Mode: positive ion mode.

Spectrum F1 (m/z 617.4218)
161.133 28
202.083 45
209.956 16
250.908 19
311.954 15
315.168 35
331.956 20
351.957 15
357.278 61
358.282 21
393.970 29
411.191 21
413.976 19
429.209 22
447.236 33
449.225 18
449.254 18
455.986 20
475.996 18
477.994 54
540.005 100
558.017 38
Small ions: 161.133 C12H17+. RT = 5.6 min

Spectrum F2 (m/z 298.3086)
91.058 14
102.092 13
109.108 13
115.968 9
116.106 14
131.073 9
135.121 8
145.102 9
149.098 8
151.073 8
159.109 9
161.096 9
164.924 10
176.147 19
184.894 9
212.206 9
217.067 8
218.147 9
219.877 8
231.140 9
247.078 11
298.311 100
Best ion formula, uncertain: C19H40NO+. A better scan would help confirm this. RT = 9.1 min

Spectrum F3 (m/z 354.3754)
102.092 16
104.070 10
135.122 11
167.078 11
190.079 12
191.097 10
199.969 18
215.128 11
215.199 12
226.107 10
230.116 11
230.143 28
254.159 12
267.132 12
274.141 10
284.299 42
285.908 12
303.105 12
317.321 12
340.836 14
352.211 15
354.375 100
Small ions: 104.070 C4H10NO2+, 102.092 C5H12NO+. RT = 10.0 min

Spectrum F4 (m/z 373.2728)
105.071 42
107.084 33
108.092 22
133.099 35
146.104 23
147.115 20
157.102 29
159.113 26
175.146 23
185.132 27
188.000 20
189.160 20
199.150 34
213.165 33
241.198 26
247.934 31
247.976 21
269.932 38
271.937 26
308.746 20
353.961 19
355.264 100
Ion formula C24H37O3+; adduct and structure open. Some main peaks are unassigned, so the spectrum may be mixed. RT = 4.4 min

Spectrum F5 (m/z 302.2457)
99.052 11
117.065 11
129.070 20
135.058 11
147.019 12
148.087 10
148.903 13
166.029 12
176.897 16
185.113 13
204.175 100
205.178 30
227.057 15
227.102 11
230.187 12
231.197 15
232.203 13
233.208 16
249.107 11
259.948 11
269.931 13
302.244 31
Small ions: 129.070 C10H9+. RT = 5.2 min

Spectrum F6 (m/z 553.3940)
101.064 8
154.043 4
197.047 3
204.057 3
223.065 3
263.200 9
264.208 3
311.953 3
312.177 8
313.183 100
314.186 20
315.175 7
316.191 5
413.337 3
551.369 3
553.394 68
Best ion formula, uncertain: C30H58NaO5S+. A better scan would help confirm this. RT = 10.5 min.
Candidates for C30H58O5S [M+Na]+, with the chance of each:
  Didodecyl 3,3'-sulphinylbispropionate, CCCCCCCCCCCCOC(=O)CC[S+]([O-])CCC(=O)OCCCCCCCCCCCC 0.20
  not listed 0.80
Fragment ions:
  263.200 = C17H27O2+
  313.183 = C17H29O3S+
  553.394 = C30H58NaO5S+ precursor

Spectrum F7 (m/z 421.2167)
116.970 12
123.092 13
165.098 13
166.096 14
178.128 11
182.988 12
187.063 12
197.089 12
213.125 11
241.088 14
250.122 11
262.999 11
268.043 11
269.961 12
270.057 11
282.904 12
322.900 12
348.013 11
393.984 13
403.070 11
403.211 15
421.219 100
Best ion formula, uncertain: C21H34NaO7+. A better scan would help confirm this. Some main peaks are unassigned, so the spectrum may be mixed. RT = 2.9 min

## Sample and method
Organisms in the study include: Homo sapiens, Rattus norvegicus
Instrument: maXis
Preparation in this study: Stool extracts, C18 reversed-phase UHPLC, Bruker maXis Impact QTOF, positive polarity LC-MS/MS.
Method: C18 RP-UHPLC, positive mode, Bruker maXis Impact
Material: stool
Project: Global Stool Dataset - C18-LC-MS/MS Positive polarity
